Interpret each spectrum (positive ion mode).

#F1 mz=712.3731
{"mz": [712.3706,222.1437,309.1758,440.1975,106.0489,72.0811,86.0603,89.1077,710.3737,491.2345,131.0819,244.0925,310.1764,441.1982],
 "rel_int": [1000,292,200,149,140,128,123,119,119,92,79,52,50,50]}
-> Small ions: 131.0819 C5H11N2O2+, 89.1077 C4H13N2+, 86.0603 C4H8NO+, 72.0811 C4H10N+. Observed at 4.5 min.

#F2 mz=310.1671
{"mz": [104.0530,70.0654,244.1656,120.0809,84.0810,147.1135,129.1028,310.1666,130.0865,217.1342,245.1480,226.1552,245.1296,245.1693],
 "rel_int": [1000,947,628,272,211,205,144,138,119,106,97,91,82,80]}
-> Ion formula C16H24NO5+; adduct and structure open. May be an in-source fragment. Observed at 3.7 min.

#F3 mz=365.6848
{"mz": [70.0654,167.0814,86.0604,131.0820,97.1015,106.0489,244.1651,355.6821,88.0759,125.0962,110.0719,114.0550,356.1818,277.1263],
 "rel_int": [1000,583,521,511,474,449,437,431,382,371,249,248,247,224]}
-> Small ions: 131.0820 C5H11N2O2+, 125.0962 C8H13O+, 114.0550 C5H8NO2+, 97.1015 C7H13+, 88.0759 C4H10NO+, 86.0604 C4H8NO+, 70.0654 C4H8N+. Commonly read as 70.0654 (proline immonium), though other structures fit. Observed at 4.0 min.

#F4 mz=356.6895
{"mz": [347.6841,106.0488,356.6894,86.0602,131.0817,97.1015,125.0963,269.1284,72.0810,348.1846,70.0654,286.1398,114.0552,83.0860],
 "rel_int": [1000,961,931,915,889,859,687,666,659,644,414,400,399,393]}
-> Small ions: 131.0817 C5H11N2O2+, 125.0963 C8H13O+, 114.0552 C5H8NO2+, 97.1015 C7H13+, 86.0602 C4H8NO+, 83.0860 C6H11+, 72.0810 C4H10N+, 70.0654 C4H8N+. Commonly read as 70.0654 (proline immonium), though other structures fit. Observed at 4.5 min.

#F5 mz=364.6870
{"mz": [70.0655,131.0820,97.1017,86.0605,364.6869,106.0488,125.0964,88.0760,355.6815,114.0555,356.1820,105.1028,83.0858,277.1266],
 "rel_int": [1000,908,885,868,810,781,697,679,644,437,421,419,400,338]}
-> Small ions: 131.0820 C5H11N2O2+, 125.0964 C8H13O+, 114.0555 C5H8NO2+, 105.1028 C4H13N2O+, 97.1017 C7H13+, 88.0760 C4H10NO+, 86.0605 C4H8NO+, 83.0858 C6H11+, 70.0655 C4H8N+. Commonly read as 70.0655 (proline immonium), though other structures fit. Observed at 4.2 min.

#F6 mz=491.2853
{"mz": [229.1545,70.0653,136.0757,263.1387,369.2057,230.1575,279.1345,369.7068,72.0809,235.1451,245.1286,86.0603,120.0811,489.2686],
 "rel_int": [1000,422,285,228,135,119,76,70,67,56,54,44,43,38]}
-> Ion C25H39N4O6+, likely [M+H]+ of C25H38N4O6; structure open. (p = 0.89). Observed at 3.5 min.
Peaks: m/z 70.0653 C4H8N+; m/z 72.0809 C4H10N+; m/z 86.0603 C4H8NO+; m/z 120.0811 C8H10N+; m/z 136.0757 C8H10NO+; m/z 229.1545 C11H21N2O3+; m/z 235.1451 C13H19N2O2+; m/z 245.1286 C14H17N2O2+; m/z 263.1387 C14H19N2O3+; m/z 279.1345 C14H19N2O4+; m/z 369.2057 C23H29O4+
Possible structures for C25H38N4O6 [M+H]+ (probability): 0.30 tyrosyl-l-valyl-l-prolyl-l-leucine, CC(C)CC(NC(=O)C1CCCN1C(=O)C(NC(=O)C(N)Cc1ccc(O)cc1)C(C)C)C(=O)O; 0.05 CCC(C)C(NC(=O)C1CCCN1C(=O)C(NC(=O)C(N)Cc1ccc(O)cc1)C(C)C)C(=O)O (in silico); 0.65 none of these

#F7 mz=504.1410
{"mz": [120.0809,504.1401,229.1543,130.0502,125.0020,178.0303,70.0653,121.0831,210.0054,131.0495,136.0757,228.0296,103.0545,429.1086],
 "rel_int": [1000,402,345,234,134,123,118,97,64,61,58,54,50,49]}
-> Small ions: 130.0502 C5H8NO3+, 120.0809 C8H10N+, 70.0653 C4H8N+. Commonly read as 120.0809 (phenylalanine immonium), though other structures fit. Observed at 3.8 min.

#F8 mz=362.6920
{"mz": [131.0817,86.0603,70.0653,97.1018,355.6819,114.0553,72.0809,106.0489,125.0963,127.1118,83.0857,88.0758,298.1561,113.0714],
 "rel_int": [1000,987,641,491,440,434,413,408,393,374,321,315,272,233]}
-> Small ions: 131.0817 C5H11N2O2+, 125.0963 C8H13O+, 114.0553 C5H8NO2+, 113.0714 C5H9N2O+, 97.1018 C7H13+, 88.0758 C4H10NO+, 86.0603 C4H8NO+, 83.0857 C6H11+, 72.0809 C4H10N+, 70.0653 C4H8N+. Commonly read as 70.0653 (proline immonium), though other structures fit. Observed at 4.3 min.

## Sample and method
Source: Burkholderia cenocepacia
Acquired on: impact II
Sample metadata: strain: J2315; medium: M9 minimal medium; method: positive mode, impact II; extract: C18 SPE
Data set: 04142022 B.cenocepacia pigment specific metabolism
